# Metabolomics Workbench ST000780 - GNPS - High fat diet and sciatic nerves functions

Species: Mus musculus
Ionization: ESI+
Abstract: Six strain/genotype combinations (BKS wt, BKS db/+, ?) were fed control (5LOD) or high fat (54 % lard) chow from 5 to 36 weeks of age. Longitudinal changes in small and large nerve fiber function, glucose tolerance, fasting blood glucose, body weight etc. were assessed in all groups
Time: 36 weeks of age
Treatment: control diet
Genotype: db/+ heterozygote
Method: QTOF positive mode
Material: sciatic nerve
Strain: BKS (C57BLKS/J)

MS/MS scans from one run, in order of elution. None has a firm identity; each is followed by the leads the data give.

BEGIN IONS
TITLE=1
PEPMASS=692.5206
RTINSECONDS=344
184.073 23 C5H15NO4P+
549.486 100 C35H65O4+
675.494 4 C37H72O8P+ (NH3 lost)
692.521 72 C37H75NO8P+ precursor
END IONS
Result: A weak lead: PC 29:0, C37H74NO8P, [M+H]+. (p = 0.68)

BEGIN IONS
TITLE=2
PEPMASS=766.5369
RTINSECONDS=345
313.274 3
577.517 18 C37H69O4+
623.503 100
625.515 6
749.510 15 C43H74O8P+ (NH3 lost)
766.536 58 C43H77NO8P+ precursor
END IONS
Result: Best ion formula, uncertain: C43H77NO8P+. (p = 0.65)

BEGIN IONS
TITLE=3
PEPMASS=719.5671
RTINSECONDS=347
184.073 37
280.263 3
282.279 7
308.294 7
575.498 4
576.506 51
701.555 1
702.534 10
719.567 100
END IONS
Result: Best ion formula, uncertain: C39H80N2O7P+.

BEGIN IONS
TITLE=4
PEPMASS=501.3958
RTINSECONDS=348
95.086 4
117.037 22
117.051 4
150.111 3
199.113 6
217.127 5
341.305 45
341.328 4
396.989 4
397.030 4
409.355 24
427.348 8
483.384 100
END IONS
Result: Tentative formulas, best first: C29H57O4S+ (score 0.51, explains 59%). Top candidate: [M+H]+ of C29H56O4S. Assuming C29H57O4S+: fragments: 483.384 C29H55O3S+, 341.305 C21H41O3+, 217.127 C11H21O2S+, 117.037 C5H9OS+, 95.086 C7H11+.

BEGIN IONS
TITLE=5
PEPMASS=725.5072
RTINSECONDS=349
59.063 3
116.968 4
183.045 4 C12H7O2+
184.072 5
195.036 41
262.256 10
263.257 10
269.228 6
280.263 4
287.233 6
313.269 13
361.268 3
545.516 16 C33H69O5+
575.498 7
575.521 6
599.500 84 C39H67O4+
707.566 47
725.512 100 C41H74O8P+ precursor
END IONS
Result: Ion C41H74O8P+, likely [M+H]+ of C41H73O8P; structure open. (p = 0.72).
Candidates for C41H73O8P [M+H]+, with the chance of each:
- CCCCCC=CCC=CCC=CCC=CCCCC(=O)OC(COC(=O)CCCCCCCCCCCCCCC)COP(=O)(O)OCC 46%
- CCCCCC=CCC=CCCCCCCCC(=O)OCC(COP(=O)(O)OCC)OC(=O)CCCCCCCC=CCC=CCCCCC 11%
- not listed 43%

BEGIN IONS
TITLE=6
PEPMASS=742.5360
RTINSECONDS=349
313.274 9 C19H37O3+
599.503 100 C39H67O4+
725.510 10 C41H74O8P+ (NH3 lost)
742.538 28 C41H77NO8P+ precursor
END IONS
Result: Tentatively CCCCCC=CCC=CCC=CCC=CCCCC(=O)OC(COC(=O)CCCCCCCCCCCCCCC)COP(=O)(O)OCC or a related isomer (C41H73O8P, [M+NH4]+). Likely class: Glycerophospholipids. (p = 0.52).
Candidates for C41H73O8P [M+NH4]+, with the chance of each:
- CCCCCC=CCC=CCC=CCC=CCCCC(=O)OC(COC(=O)CCCCCCCCCCCCCCC)COP(=O)(O)OCC 52%
- CCCCCC=CCC=CCC=CCC=CCCCC(=O)OCC(COP(=O)(O)OCC)OC(=O)CCCCCCCCCCCCCCC (in silico) 3%
- not listed 45%

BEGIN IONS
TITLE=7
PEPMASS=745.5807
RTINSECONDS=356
184.073 28 C5H15NO4P+
306.280 3
308.294 22 C20H38NO+
601.517 7
602.520 93
727.580 2
728.546 18
745.580 100 C41H82N2O7P+ precursor
END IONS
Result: A weak lead: SM 36:2;O3, C41H82N2O7P, [M]+. (p = 0.62)

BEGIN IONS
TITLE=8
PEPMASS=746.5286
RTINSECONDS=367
184.074 9 C5H15NO4P+
185.078 1
310.275 4 C19H36NO2+
311.257 3 C19H35O3+
312.264 1
313.265 1
339.289 24 C21H39O3+
361.271 1
362.245 5 C18H37NO4P+
385.273 12
408.251 2
508.283 1
549.474 2
561.521 2 C37H69O3+
605.491 4 C34H70O6P+
605.540 2
728.540 1
746.533 100 C40H77NO9P+ precursor
END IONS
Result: A weak lead: PS O-34:2, C40H76NO9P, [M+H]+. (p = 0.55)

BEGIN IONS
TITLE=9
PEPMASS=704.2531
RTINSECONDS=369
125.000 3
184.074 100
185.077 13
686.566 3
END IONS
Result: Tentative formulas, best first: C38H39N3NaO9+ (score 0.29, explains 75%).

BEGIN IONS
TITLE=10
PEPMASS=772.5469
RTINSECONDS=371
265.252 2
336.289 17 C21H38NO2+
339.289 88 C21H39O3+
419.255 2
434.266 7 C21H41NO6P+
506.286 4 C24H45NO8P+
587.535 10
754.532 2
772.546 100 C42H79NO9P+ precursor
END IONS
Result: A weak lead: PS O-36:3, C42H78NO9P, [M+H]+. (p = 0.59)

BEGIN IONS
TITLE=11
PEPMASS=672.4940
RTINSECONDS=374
211.205 1
229.213 1
283.229 2
285.241 43 C17H33O3+
290.283 1
309.241 2 C19H33O3+
311.260 7 C19H35O3+
341.300 1
362.245 2 C18H37NO4P+
388.261 23 C20H39NO4P+
390.273 2
408.250 3 C19H39NO6P+
531.475 20 C35H63O3+
637.532 4
637.552 1
654.472 1
670.339 1
672.494 100 C37H71NO7P+ precursor
END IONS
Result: A weak lead: PE O-32:3, C37H70NO7P, [M+H]+. (p = 0.65)

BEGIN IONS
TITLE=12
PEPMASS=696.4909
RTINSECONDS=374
135.120 1
292.300 5 C20H38N+
305.275 1
307.226 34 C19H31O3+
339.283 2
361.272 2 C23H37O3+
364.266 1
390.272 22
430.228 3
446.310 1
553.495 2 C38H65O2+
555.470 12
581.544 1
696.492 100 C39H71NO7P+ precursor
END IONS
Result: A weak lead: PE O-34:5, C39H70NO7P, [M+H]+. (p = 0.59)

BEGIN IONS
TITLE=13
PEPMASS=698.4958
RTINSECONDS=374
119.086 24 C9H11+
413.326 4
547.399 5 C33H55O6+
561.381 2
681.471 100 C42H65O7+ (NH3 lost)
698.498 42 C42H68NO7+ precursor
END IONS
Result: Best ion formula, uncertain: C42H68NO7+. (p = 0.58).
Candidates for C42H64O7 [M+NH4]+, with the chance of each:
- CCCCCCCCCCCCCCCCCC(=O)OCC(O)C1OC(c2ccc(C)c(C)c2)OC2COC(c3ccc(C)c(C)c3)OC21 14%
- not listed 86%

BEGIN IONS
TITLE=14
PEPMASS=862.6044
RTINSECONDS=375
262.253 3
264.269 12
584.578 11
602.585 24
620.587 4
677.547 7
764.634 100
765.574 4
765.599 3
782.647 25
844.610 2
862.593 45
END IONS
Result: Composition C46H88NO11S+; not identified further.

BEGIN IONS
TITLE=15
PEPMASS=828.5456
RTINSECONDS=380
184.072 2
264.269 1 C18H34N+
459.222 1
546.250 1
623.501 2
643.560 1
645.482 14
648.626 2
666.637 1
741.470 6 C41H69NNaO7P+•
769.475 15 C43H71NaO8P+ (C3H9N lost)
770.578 1
806.566 3
807.567 1
810.679 5
828.547 100 C46H80NNaO8P+ precursor
END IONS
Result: Ion C46H80NNaO8P+, likely [M+Na]+ of C46H80NO8P; structure open. (p = 0.72)

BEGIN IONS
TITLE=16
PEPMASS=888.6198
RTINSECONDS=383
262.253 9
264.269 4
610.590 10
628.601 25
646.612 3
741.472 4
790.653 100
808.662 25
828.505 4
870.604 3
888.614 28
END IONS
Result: Composition C48H90NO11S+; not identified further.

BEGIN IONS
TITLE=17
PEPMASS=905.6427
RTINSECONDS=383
262.252 5 C18H32N+
264.267 2
610.590 7 C42H76NO+
628.600 24
646.609 5
790.655 100
806.569 11
808.663 33 C48H90NO8+ (H3NO3S lost)
870.608 3
888.621 49 C48H90NO11S+ (NH3 lost)
END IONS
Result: A weak lead: SHexCer 42:3;O2, C48H89NO11S, [M+NH4]+. (p = 0.54)

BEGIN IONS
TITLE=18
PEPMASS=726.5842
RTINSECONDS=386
250.252 3
262.253 36 C18H32N+
264.268 2
280.263 4 C18H34NO+
516.513 2
528.512 15 C36H66NO+
530.529 3
546.523 48 C36H68NO2+
564.531 7
708.574 100 C42H78NO7+ (H2O lost)
726.585 37 C42H80NO8+ precursor
END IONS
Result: Likely the lipid HexCer 36:2;O2 (C42H79NO8, [M+H]+). (p = 0.72)

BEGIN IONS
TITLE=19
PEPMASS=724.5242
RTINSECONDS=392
121.100 1
265.251 1
288.266 1
308.292 1
335.256 4 C21H35O3+
337.273 32 C21H37O3+
339.289 40 C21H39O3+
386.245 19 C20H37NO4P+
388.260 16 C20H39NO4P+
390.277 2 C20H41NO4P+
460.282 3 C23H43NO6P+
462.297 3 C23H45NO6P+
583.507 29 C39H67O3+
706.515 3 C41H73NO6P+ (H2O lost)
722.199 1
724.523 100 C41H75NO7P+ precursor
END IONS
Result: A weak lead: PE O-36:5, C41H74NO7P, [M+H]+. (p = 0.64)

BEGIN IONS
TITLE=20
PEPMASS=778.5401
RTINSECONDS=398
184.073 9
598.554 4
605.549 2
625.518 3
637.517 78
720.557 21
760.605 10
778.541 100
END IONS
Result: Composition C44H77NO8P+; not identified further.

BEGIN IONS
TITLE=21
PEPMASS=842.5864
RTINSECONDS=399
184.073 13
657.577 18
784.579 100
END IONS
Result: Best ion formula, uncertain: C46H85NO10P+. This scan alone may not settle the call.

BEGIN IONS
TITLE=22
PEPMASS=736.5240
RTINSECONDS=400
184.073 6 C5H15NO4P+
185.077 2
186.078 1
265.249 1
339.289 29 C21H39O3+
361.272 2 C23H37O3+
376.257 1
398.244 14 C21H37NO4P+
419.258 1
462.300 2 C23H45NO6P+
595.508 10 C40H67O3+
718.522 1
736.529 100 C42H75NO7P+ precursor
END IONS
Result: Best ion formula, uncertain: C42H75NO7P+. (p = 0.78)

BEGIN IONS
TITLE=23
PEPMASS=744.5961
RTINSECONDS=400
252.269 5 C17H34N+
264.269 27 C18H34N+
282.280 4
300.290 3
534.524 11 C35H68NO2+
546.524 50 C36H68NO2+
548.538 7 C36H70NO2+
564.534 57 C36H70NO3+
582.543 5 C36H72NO4+
602.524 3
603.525 21
726.585 100 C42H80NO8+ (H2O lost)
744.591 33 C42H82NO9+ precursor
END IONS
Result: A weak lead: HexCer 36:1;O3, C42H81NO9, [M+H]+. (p = 0.54)

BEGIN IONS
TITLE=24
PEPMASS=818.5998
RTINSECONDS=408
184.073 23 C5H15NO4P+
677.545 5
760.581 100 C46H81O6P+•
818.607 53 C48H85NO7P+ precursor
END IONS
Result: A weak lead: PC O-40:7, C48H84NO7P, [M+H]+. (p = 0.70)

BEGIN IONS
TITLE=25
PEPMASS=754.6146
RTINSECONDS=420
250.252 3
262.253 32 C18H32N+
280.264 4
544.543 3
556.544 16 C38H70NO+
558.560 3
574.554 53 C38H72NO2+
592.562 8
736.605 100 C44H82NO7+ (H2O lost)
754.614 33 C44H84NO8+ precursor
END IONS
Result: A weak lead: HexCer 38:2;O2, C44H83NO8, [M+H]+. (p = 0.65)
